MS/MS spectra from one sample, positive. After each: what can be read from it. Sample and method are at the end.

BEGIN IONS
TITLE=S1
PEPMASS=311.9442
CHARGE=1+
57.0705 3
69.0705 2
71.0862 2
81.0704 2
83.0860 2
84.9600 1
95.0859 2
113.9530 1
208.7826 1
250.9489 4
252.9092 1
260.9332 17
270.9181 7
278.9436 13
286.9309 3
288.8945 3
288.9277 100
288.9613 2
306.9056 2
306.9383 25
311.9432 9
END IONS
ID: Likely inorganic or metal-containing ion. Observed at 250 s.

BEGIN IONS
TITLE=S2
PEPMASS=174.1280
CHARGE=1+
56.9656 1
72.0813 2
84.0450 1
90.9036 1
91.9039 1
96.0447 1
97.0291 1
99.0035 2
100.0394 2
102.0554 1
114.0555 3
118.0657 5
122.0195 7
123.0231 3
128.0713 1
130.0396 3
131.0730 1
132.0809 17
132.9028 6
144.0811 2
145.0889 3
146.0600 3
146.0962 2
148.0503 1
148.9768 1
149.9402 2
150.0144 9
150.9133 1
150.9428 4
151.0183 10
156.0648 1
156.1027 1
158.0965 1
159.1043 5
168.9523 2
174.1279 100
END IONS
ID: C12H16N+; most likely C12H15N as [M+H]+. No structure assigned. Observed at 250 s.

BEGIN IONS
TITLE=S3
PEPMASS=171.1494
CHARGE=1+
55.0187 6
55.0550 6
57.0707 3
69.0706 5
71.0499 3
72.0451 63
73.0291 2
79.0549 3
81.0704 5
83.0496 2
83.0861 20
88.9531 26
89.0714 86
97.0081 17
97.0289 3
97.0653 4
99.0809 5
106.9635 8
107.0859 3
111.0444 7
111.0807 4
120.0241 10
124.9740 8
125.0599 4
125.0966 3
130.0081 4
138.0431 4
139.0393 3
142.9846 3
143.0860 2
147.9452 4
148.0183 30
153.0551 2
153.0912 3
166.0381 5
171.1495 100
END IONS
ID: Tentatively 3-Cyclohexyl-1,1-dimethylurea, CN(C)C(=O)NC1CCCCC1 (C9H18N2O, [M+H]+). Observed at 251 s.
Structure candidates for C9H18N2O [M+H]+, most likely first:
  3-Cyclohexyl-1,1-dimethylurea, CN(C)C(=O)NC1CCCCC1 0.50
  none of these 0.50

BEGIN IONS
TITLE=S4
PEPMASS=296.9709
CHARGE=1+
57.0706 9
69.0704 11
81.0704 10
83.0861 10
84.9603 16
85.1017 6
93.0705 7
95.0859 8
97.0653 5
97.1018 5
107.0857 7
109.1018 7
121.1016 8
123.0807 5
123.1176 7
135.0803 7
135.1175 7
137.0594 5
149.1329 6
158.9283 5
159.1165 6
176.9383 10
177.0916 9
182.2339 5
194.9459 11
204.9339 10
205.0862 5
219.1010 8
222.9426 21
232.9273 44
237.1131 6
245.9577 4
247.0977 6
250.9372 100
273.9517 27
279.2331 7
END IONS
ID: Likely inorganic or metal-containing ion. Observed at 251 s.

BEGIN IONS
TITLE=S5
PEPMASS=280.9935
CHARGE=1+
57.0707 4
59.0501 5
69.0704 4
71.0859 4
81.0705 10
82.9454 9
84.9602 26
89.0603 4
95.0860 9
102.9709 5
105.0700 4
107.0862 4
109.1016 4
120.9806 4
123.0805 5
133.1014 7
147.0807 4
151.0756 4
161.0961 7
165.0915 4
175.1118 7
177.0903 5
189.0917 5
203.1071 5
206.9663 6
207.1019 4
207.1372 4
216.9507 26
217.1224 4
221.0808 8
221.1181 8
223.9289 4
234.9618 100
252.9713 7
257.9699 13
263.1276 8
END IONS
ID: Likely inorganic or metal-containing ion. Observed at 251 s.

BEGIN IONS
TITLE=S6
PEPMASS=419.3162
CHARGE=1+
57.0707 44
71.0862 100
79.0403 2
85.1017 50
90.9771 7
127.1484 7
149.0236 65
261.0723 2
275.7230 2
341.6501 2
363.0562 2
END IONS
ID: C26H43O4+; most likely C26H42O4 as [M+H]+. No structure assigned. Observed at 252 s.
Structure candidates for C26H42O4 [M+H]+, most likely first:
  Diisononyl phthalate, CC(C)CCCCCCOC(=O)c1ccccc1C(=O)OCCCCCCC(C)C 0.30
  Bis(3,5,5-trimethylhexyl) phthalate, CC(CCOC(=O)c1ccccc1C(=O)OCCC(C)CC(C)(C)C)CC(C)(C)C 0.05
  bis(2,4-dimethylheptyl) benzene-1,2-dicarboxylate, CCCC(C)CC(C)COC(=O)c1ccccc1C(=O)OCC(C)CC(C)CCC 0.03
  none of these 0.62

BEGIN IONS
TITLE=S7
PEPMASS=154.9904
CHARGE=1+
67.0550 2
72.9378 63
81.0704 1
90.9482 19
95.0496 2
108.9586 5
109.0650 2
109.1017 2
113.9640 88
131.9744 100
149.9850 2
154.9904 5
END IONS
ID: Likely inorganic or metal-containing ion. Observed at 252 s.

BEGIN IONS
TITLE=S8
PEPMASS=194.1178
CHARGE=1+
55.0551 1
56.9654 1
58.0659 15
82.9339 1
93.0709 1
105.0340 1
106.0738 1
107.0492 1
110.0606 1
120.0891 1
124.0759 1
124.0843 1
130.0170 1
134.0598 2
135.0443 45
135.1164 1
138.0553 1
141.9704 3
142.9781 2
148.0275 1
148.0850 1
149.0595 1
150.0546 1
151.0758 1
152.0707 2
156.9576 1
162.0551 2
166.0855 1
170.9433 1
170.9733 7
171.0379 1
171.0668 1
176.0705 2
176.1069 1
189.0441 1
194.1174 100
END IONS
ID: Tentatively (4-carboxyphenyl)methyl-trimethylazanium, C[N+](C)(C)Cc1ccc(C(=O)O)cc1 or a related isomer (C11H16NO2, [M]+). Observed at 253 s.
Structure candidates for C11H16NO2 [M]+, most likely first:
  (4-carboxyphenyl)methyl-trimethylazanium, C[N+](C)(C)Cc1ccc(C(=O)O)cc1 0.49
  (3-carboxyphenyl)methyl-trimethylazanium, C[N+](C)(C)Cc1cccc(C(=O)O)c1 0.06
  none of these 0.45

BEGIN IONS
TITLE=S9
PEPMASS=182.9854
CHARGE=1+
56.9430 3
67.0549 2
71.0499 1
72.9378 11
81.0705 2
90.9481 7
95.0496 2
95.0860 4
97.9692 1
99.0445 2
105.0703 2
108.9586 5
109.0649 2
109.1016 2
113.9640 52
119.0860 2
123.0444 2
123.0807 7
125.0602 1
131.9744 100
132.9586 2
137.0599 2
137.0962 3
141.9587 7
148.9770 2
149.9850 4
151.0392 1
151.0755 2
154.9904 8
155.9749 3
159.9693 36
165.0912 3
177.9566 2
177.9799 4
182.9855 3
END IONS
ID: Probably not a sample metabolite as such: iron adduct ion, FeC5H7N2O2+. A better scan would help confirm this. Observed at 253 s.

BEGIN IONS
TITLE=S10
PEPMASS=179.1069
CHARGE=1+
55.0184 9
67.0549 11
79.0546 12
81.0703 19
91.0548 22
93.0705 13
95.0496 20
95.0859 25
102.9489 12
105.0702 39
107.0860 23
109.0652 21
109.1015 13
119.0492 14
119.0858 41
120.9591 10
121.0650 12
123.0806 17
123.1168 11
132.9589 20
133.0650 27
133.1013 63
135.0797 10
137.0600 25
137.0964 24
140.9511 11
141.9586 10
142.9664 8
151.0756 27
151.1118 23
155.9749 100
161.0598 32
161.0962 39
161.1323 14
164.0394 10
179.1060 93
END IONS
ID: The ion is C11H15O2+. Observed at 254 s.

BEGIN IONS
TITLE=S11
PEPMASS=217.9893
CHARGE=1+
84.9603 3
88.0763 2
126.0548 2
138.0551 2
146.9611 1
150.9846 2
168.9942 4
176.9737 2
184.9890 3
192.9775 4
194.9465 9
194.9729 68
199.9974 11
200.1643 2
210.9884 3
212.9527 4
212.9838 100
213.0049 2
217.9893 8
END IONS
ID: Likely inorganic or metal-containing ion. Observed at 254 s.

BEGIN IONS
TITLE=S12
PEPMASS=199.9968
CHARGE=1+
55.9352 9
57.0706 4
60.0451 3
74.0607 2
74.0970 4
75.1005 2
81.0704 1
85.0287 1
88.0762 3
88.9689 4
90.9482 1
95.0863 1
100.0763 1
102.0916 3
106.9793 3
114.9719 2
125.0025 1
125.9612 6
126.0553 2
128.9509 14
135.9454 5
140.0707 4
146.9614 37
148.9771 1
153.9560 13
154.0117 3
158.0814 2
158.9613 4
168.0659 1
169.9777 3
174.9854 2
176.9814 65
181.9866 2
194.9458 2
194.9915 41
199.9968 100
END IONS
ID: Probably not a sample metabolite as such: iron adduct ion, FeC2H9N4O2Na+. Observed at 255 s.

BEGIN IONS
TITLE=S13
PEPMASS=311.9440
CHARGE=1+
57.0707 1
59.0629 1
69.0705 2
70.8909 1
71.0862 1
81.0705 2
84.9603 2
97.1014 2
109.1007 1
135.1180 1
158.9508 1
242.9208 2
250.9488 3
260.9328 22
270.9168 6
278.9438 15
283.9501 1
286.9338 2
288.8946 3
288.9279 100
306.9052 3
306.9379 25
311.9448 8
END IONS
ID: Likely inorganic or metal-containing ion. Observed at 257 s.

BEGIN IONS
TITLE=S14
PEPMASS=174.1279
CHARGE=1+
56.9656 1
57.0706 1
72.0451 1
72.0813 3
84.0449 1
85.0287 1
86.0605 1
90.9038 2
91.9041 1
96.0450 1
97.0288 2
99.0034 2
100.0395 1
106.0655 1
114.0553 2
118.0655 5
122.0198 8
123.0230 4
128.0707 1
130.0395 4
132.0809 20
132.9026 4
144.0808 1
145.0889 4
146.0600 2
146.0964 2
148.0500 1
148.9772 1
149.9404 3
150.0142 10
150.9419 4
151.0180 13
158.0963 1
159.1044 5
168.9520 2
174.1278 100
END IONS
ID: C12H16N+; most likely C12H15N as [M+H]+. No structure assigned. Observed at 257 s.

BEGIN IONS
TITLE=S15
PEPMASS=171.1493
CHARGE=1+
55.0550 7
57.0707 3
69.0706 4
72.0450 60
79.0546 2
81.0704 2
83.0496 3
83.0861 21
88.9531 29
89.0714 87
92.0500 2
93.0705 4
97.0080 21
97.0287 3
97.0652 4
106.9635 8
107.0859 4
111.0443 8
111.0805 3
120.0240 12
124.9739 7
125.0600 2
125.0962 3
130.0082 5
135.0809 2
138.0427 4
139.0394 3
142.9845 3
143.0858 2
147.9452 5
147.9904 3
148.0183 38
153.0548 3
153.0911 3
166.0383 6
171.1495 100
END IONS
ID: Tentatively 3-Cyclohexyl-1,1-dimethylurea, CN(C)C(=O)NC1CCCCC1 (C9H18N2O, [M+H]+). Observed at 258 s.
Structure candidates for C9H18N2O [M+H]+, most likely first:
  3-Cyclohexyl-1,1-dimethylurea, CN(C)C(=O)NC1CCCCC1 0.50
  none of these 0.50

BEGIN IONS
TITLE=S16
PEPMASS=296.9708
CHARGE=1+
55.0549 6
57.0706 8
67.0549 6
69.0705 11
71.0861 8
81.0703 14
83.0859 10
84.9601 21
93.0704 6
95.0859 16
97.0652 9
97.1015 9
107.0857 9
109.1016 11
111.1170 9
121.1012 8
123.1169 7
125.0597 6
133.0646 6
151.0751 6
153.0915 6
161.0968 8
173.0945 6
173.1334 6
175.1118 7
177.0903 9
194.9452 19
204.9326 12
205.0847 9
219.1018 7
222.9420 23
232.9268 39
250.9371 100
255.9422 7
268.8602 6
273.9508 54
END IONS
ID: Likely inorganic or metal-containing ion. Observed at 258 s.

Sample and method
Sample: method: laboratory 7; run type: blank
Study: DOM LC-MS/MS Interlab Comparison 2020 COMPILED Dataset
